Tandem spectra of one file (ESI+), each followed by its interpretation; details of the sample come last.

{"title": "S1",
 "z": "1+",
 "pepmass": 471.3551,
 "data": [[471.3548, 100, "precursor"], [114.0918, 21, "C6H12NO+"], [228.1597, 15, "C12H22NO3+"], [358.2713, 12, "C18H36N3O4+"], [245.1866, 9, "C12H25N2O3+"], [209.1653, 9, "C12H21N2O+"], [227.1757, 9, "C12H23N2O2+"], [341.2436, 8], [453.3446, 6, "C24H45N4O4+"], [96.0814, 5, "C6H10N+"], [340.2595, 4], [308.9279, 3], [454.3253, 3], [210.1500, 3, "C12H20NO2+"], [132.1022, 2, "C6H14NO2+"], [322.2523, 2], [244.8497, 2], [308.8920, 2], [391.2195, 2], [424.8955, 2]]}
ID: [M+H]+ of C24H46N4O5, probably NCCCCCC(=O)NCCCCCC(=O)NCCCCCC(=O)NCCCCCC(=O)O. Retention 174 s.
Possible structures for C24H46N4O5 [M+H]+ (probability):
NCCCCCC(=O)NCCCCCC(=O)NCCCCCC(=O)NCCCCCC(=O)O 0.77
something else 0.23

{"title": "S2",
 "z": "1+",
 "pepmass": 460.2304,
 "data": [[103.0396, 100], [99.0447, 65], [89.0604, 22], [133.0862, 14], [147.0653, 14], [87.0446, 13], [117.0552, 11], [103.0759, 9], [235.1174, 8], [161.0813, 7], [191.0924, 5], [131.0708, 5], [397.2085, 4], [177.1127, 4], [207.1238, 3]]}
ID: Low-mass fragments fit 117.0552 C5H9O3+, 103.0759 C5H11O2+, 103.0396 C4H7O3+, 99.0447 C5H7O2+, 89.0604 C4H9O2+, 87.0446 C4H7O2+. Possible markers: 89.0604 (polyethylene glycol unit). Formula candidates: C18H39NO10P+ (91% of fragment height); C20H34N3O9+ (95% of fragment height); C23H35NNaO7+ (91% of fragment height). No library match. Retention 187 s.

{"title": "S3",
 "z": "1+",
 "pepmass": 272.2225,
 "data": [[160.0972, 100, "C7H14NO3+"], [100.0763, 79, "C5H10NO+"], [272.2218, 51, "precursor"], [212.1653, 5, "C12H22NO2+"]]}
ID: Likely formula C15H29NO3 ([M+H]+, ion C15H30NO3+). Retention 233 s.
Possible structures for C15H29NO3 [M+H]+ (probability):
octyl 5-acetamidopentanoate, CCCCCCCCOC(=O)CCCCNC(C)=O 0.32
octan-2-yl 5-acetamidopentanoate, CCCCCCC(C)OC(=O)CCCCNC(C)=O 0.06
something else 0.62

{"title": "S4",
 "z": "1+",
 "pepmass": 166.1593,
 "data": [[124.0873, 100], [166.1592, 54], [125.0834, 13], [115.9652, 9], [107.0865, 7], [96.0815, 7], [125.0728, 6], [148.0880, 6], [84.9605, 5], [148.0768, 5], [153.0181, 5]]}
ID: Ion formula C11H20N+; adduct and structure open. This scan alone may not settle the call. Retention 246 s.

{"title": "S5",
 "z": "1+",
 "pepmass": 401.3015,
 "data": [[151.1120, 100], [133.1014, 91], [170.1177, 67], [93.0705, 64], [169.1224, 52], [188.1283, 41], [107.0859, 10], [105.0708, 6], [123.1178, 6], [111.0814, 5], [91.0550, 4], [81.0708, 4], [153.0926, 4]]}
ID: Formula candidates: C21H41N2O5+ (93% of fragment height). Top candidate: [M+H]+ of C21H40N2O5. If C21H41N2O5+: fragments: 188.1283 C9H18NO3+, 170.1177 C9H16NO2+, 169.1224 C10H17O2+, 151.1120 C10H15O+, 133.1014 C10H13+, 123.1178 C9H15+, 111.0814 C7H11O+, 107.0859 C8H11+, 105.0708 C8H9+, 93.0705 C7H9+, 91.0550 C7H7+. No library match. Retention 249 s.

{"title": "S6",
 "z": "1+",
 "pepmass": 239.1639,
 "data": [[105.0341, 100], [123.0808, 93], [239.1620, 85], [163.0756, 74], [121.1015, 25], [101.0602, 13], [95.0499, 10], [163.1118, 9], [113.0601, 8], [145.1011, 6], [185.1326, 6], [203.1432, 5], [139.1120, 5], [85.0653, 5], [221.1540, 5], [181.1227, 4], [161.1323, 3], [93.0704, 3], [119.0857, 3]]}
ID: Formula candidates: C14H23O3+ (76% of fragment height). If C14H23O3+: peaks explained: 221.1540 C14H21O2+, 203.1432 C14H19O+, 185.1326 C14H17+, 163.1118 C11H15O+, 145.1011 C11H13+, 139.1120 C9H15O+, 123.0808 C8H11O+, 121.1015 C9H13+, 113.0601 C6H9O2+, 105.0341 C7H5O+, 101.0602 C5H9O2+, 95.0499 C6H7O+, 85.0653 C5H9O+. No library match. Retention 266 s.

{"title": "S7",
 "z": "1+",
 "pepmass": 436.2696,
 "data": [[355.2270, 100, "C23H31O3+"], [401.2330, 89, "C24H33O5+"], [327.2328, 60, "C22H31O2+"], [373.2383, 53, "C23H33O4+"], [309.2209, 19], [281.2285, 12, "C21H29+"], [337.2182, 8, "C23H29O2+"], [419.2446, 8, "C24H35O6+"], [273.1493, 7, "C17H21O3+"], [121.1022, 6, "C9H13+"], [95.0864, 6, "C7H11+"], [193.1237, 6, "C12H17O2+"], [383.2224, 5, "C24H31O4+"], [309.0353, 5], [401.2860, 5], [107.0865, 5, "C8H11+"], [309.0046, 5], [147.1181, 4, "C11H15+"], [173.1328, 4], [119.0862, 4], [283.2426, 3], [167.1072, 3], [271.1674, 3], [159.1184, 3], [97.0013, 3], [207.1391, 3]]}
ID: [M+NH4]+ of C24H34O6; a weak lead is CC(C)C1=CC23CCC4C(C)(C(=O)O)CCCC4(C)C2CC1C(C(=O)O)C3C(=O)O or something close to it. Retention 309 s.
Possible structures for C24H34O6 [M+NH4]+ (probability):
CC(C)C1=CC23CCC4C(C)(C(=O)O)CCCC4(C)C2CC1C(C(=O)O)C3C(=O)O 0.36
CC(C)C1=CC23CCC4C(C)(C(=O)O)CCCC4(C)C2CC1C(OC=O)C3C(=O)O 0.06
CC(C)C12C=C3C(CC4C(C)(C(=O)O)CCCC4(C)C3CC1)C(C(=O)O)C2C(=O)O 0.04
something else 0.54

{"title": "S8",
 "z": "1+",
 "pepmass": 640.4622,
 "data": [[135.1170, 100, "C10H15+"], [89.0603, 82, "C4H9O2+"], [133.0861, 46, "C6H13O3+"], [239.1493, 37, "C10H23O6+"], [107.0859, 30, "C8H11+"], [283.1753, 26], [121.1017, 24, "C9H13+"], [191.1806, 19, "C14H23+"], [195.1239, 16, "C8H19O5+"], [93.0708, 16, "C7H9+"], [327.2028, 14, "C14H31O8+"], [109.1019, 12, "C8H13+"], [149.1327, 10, "C11H17+"], [83.0866, 10, "C6H11+"], [177.1127, 8, "C8H17O4+"], [633.1774, 6], [103.9276, 5], [228.2412, 5], [107.1408, 5]]}
ID: Tentative composition C32H66NO11+. This spectrum alone may not be enough to confirm it. Retention 317 s.

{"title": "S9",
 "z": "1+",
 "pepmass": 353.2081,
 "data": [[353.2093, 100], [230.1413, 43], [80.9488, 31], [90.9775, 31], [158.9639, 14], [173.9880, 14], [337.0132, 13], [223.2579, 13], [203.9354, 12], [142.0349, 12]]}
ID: Tentative composition C18H34KO4+. This ion alone may not settle the call. Retention 320 s.

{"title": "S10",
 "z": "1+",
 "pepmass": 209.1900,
 "data": [[209.1901, 100, "precursor"], [84.9605, 60], [153.1278, 44, "C10H17O+"], [95.0863, 41, "C7H11+"], [117.9598, 37], [135.1176, 26, "C10H15+"], [107.0864, 23, "C8H11+"], [125.0969, 20, "C8H13O+"], [97.0657, 19, "C6H9O+"], [167.1439, 18, "C11H19O+"], [109.1020, 17, "C8H13+"], [125.9870, 14], [143.9971, 11], [93.0712, 10, "C7H9+"], [149.1328, 10, "C11H17+"], [121.1019, 9, "C9H13+"], [191.1808, 9, "C14H23+"], [83.0862, 9, "C6H11+"], [153.0918, 9], [85.1021, 8, "C6H13+"], [85.0656, 8, "C5H9O+"], [85.9643, 7], [82.9032, 7], [111.0817, 7, "C7H11O+"]]}
ID: Ion formula C14H25O+; adduct and structure open. Retention 320 s.
Possible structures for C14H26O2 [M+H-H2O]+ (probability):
2,4,7,9-Tetramethyl-5-decyne-4,7-diol, CC(C)CC(C)(O)C#CC(C)(O)CC(C)C 0.30
something else 0.70

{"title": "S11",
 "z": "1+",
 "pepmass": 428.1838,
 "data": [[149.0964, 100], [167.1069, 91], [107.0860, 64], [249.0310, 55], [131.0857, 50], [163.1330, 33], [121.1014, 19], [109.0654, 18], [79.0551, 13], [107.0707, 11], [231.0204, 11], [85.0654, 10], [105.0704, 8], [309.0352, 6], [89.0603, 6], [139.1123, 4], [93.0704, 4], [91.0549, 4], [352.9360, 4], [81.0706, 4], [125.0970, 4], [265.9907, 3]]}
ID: Low-mass fragments fit 131.0857 C10H11+, 121.1014 C9H13+, 109.0654 C7H9O+, 107.0860 C8H11+, 107.0707 C4H11O3+, 105.0704 C8H9+, 89.0603 C4H9O2+, 85.0654 C5H9O+, 79.0551 C6H7+. No formula scored well. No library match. Retention 365 s.

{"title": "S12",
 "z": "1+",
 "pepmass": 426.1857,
 "data": [[167.1069, 100, "C10H15O2+"], [149.0963, 85, "C10H13O+"], [247.0330, 75], [107.0860, 63, "C8H11+"], [131.0858, 43, "C10H11+"], [109.0653, 18, "C7H9O+"], [121.1015, 17, "C9H13+"], [105.0703, 14, "C8H9+"], [163.1331, 12, "C8H19O3+"], [79.0550, 11, "C6H7+"], [229.0221, 11], [85.0654, 10, "C5H9O+"], [91.0551, 5, "C7H7+"], [93.0707, 4, "C7H9+"], [125.0964, 4]]}
ID: Likely formula C18H33BrO5 ([M+NH4]+, ion C18H37BrNO5+). Retention 370 s.

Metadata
Acquired on: Q Exactive
Sample: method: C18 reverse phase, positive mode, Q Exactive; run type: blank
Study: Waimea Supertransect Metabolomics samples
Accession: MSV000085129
